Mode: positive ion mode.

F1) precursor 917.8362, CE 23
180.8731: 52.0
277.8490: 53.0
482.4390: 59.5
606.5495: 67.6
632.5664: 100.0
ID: Best ion formula, uncertain: C58H110NO6+. The selected precursor is its M+1 isotope peak. Retention 721 s.

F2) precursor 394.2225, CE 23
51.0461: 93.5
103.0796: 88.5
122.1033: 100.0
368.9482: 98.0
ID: Best ion formula, uncertain: C21H32NO6+. A better scan would help confirm this. Retention 722 s.

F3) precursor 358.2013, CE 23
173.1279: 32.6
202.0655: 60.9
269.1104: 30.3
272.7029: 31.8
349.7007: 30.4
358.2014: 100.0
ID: Best ion formula, uncertain: C21H28NO4+. A better scan would help confirm this. Retention 723 s.

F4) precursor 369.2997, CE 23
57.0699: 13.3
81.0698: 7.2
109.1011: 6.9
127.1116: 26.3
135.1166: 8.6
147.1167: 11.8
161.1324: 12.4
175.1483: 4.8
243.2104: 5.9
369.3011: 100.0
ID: Best ion formula, uncertain: C22H41O4+. The spectrum may be mixed. Retention 723 s.

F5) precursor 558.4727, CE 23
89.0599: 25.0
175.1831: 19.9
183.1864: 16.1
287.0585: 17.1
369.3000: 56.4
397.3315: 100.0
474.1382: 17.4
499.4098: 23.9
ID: Best ion formula, uncertain: C32H64NO6+. Retention 724 s.

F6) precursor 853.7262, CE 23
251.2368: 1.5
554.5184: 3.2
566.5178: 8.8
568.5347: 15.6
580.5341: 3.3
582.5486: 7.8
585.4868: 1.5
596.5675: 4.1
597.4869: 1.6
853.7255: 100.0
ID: Composition C53H98NaO6+; not identified further. A better scan would help confirm this. The spectrum may be mixed. Retention 725 s.

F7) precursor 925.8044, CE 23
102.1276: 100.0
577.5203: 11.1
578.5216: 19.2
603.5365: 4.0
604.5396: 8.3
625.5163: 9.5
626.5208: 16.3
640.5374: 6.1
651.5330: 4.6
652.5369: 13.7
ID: Composition C59H106NO6+; not identified further. Class: Glycerolipids. The selected precursor is its M+1 isotope peak. The spectrum may be mixed. Retention 725 s.

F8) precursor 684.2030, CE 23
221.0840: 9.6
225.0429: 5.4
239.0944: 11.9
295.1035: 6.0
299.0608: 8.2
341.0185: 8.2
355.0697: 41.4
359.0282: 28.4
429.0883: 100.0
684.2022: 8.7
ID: Likely siloxane background ion. Retention 726 s.

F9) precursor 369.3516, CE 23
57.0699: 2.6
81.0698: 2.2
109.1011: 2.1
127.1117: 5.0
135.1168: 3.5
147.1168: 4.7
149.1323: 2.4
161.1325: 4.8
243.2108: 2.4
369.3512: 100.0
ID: Fragment formulas: 161.1325 C12H17+, 147.1168 C11H15+, 135.1168 C10H15+, 57.0699 C4H9+. Composition C27H45+; not identified further. Possibly formed in the source. Retention 727 s.

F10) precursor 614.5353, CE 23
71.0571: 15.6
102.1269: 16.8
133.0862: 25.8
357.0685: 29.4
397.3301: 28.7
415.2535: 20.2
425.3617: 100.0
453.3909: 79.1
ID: Ion C36H72NO6+, likely [M+NH4]+ of C36H68O6; structure open. Class: Glycerolipids. A better scan would help confirm this. Retention 727 s.

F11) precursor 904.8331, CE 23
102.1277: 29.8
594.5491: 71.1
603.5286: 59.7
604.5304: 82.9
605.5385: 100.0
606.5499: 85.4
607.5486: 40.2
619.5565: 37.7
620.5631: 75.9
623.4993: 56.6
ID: Composition C57H110NO6+; not identified further. Retention 727 s.

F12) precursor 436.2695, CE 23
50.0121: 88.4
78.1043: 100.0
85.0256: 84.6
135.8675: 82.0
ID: Best ion formula, uncertain: C24H38NO6+. A better scan would help confirm this. Much of the strong signal is not assigned to this ion. Retention 728 s.

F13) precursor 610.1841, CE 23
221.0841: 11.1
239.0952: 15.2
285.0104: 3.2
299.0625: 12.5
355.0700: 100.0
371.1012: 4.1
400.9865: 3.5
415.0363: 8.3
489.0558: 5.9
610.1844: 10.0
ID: Likely siloxane background ion. Retention 729 s.

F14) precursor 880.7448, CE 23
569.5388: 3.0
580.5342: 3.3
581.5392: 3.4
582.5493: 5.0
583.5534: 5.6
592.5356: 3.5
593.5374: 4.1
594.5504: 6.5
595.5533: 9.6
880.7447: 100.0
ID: Best ion formula, uncertain: C55H100NaO6+. The selected precursor is its M+1 isotope peak. The spectrum may be mixed. Retention 730 s.

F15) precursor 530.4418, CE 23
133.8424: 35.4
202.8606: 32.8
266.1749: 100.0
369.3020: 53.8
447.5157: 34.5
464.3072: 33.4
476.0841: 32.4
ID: Best ion formula, uncertain: C30H60NO6+. A better scan would help confirm this. Much of the strong signal is not assigned to this ion. Retention 730 s.

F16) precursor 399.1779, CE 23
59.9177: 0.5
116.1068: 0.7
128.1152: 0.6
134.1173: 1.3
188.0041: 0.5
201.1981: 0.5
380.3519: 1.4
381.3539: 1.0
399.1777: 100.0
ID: Best ion formula, uncertain: C21H28NaO6+. Another ion of the same compound would help confirm this. Retention 731 s.

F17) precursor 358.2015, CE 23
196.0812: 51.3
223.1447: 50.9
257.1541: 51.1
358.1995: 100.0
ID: Best ion formula, uncertain: C21H28NO4+. A better scan would help confirm this. Retention 733 s.

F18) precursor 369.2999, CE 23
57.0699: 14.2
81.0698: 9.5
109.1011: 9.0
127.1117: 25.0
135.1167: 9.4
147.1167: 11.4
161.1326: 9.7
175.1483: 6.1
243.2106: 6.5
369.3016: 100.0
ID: Best ion formula, uncertain: C22H41O4+. The spectrum may be mixed. Retention 735 s.

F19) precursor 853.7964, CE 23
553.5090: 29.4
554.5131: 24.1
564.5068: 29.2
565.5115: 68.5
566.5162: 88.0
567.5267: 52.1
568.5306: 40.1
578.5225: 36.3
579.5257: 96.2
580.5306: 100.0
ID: Composition C52H105N2O6+; not identified further. Another ion of the same compound would help confirm this. Retention 735 s.

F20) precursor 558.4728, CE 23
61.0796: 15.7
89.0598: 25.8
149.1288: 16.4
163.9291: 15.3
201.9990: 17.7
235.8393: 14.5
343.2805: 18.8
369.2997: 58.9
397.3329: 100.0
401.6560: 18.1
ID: Composition C32H64NO6+; not identified further. A better scan would help confirm this. Retention 735 s.

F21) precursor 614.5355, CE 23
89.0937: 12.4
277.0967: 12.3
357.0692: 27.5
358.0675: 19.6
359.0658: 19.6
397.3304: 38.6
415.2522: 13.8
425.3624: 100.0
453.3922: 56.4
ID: Composition C36H72NO6+; not identified further. A better scan would help confirm this. Retention 738 s.

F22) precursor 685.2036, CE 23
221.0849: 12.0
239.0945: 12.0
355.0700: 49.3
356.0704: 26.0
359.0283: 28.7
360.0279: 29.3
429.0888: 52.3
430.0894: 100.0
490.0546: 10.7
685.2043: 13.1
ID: Likely siloxane background ion. Retention 740 s.

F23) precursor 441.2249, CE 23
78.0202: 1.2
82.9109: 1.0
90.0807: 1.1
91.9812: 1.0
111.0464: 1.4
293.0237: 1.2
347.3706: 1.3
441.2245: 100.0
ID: Best ion formula, uncertain: C24H34NaO6+. Another ion of the same compound would help confirm this. Retention 740 s.

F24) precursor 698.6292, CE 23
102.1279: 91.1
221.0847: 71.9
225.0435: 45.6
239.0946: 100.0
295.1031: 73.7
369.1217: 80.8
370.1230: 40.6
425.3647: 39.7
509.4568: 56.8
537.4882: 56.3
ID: Composition C42H84NO6+; not identified further. A better scan would help confirm this. Retention 741 s.

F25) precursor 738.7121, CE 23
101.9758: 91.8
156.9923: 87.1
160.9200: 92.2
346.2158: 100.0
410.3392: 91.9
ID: Best ion formula, uncertain: C50H92NO2+. Much of the strong signal is not assigned to this ion. Retention 742 s.

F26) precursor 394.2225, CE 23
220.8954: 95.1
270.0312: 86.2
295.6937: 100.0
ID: Best ion formula, uncertain: C21H32NO6+. Another ion of the same compound would help confirm this. Retention 743 s.

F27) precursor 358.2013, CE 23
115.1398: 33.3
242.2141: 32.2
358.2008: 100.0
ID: Composition C21H28NO4+; not identified further. A better scan would help confirm this. Retention 744 s.

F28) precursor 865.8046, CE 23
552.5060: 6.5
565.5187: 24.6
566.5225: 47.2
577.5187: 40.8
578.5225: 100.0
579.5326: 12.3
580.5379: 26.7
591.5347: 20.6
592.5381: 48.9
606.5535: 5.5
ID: Composition C54H106NO6+; not identified further. The selected precursor is its M+1 isotope peak. Retention 745 s.

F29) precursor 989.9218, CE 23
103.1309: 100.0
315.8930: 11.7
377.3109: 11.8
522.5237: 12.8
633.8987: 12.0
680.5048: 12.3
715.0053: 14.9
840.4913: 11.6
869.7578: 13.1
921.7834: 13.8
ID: Best ion formula, uncertain: C62H121N2O6+. Another ion of the same compound would help confirm this. Much of the strong signal is not assigned to this ion. Retention 746 s.

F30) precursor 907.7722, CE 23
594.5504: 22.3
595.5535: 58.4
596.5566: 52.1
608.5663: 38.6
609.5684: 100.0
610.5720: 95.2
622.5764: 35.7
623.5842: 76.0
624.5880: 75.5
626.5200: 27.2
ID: Composition C57H104NaO6+; not identified further. A better scan would help confirm this. Much of the strong signal is not assigned to this ion. Retention 747 s.

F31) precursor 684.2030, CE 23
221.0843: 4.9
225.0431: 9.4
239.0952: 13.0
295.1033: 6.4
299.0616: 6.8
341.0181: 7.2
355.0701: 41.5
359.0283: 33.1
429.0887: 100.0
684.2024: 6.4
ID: Likely siloxane background ion. Retention 747 s.

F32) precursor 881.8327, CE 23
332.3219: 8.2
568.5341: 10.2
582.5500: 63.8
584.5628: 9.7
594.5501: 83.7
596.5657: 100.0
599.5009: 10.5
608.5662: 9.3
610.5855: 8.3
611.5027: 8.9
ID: Best ion formula, uncertain: C55H110NO6+. The selected precursor is its M+1 isotope peak. The spectrum may be mixed. Retention 748 s.

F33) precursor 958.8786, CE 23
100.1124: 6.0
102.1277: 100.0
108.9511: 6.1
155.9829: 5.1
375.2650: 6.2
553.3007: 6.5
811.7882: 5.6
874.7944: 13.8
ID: Best ion formula, uncertain: C61H116NO6+. Retention 748 s.

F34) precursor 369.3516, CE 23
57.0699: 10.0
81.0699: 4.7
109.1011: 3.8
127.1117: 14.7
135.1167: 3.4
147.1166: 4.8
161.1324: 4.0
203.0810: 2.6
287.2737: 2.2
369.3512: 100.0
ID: Main product ions: 161.1324 C12H17+, 147.1166 C11H15+, 135.1167 C10H15+, 109.1011 C8H13+, 81.0699 C6H9+, 57.0699 C4H9+. Composition C27H45+; not identified further. Retention 748 s.

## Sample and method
Sample origin: Homo sapiens
Instrument: Thermo Orbitrap Exploris 240
Material: cultured fibroblast cells
Treatment: HCMV infection (TB40/E-GFP)
Time: 72 hours post infection
Strain: HFF-hTERT fibroblasts
Sample: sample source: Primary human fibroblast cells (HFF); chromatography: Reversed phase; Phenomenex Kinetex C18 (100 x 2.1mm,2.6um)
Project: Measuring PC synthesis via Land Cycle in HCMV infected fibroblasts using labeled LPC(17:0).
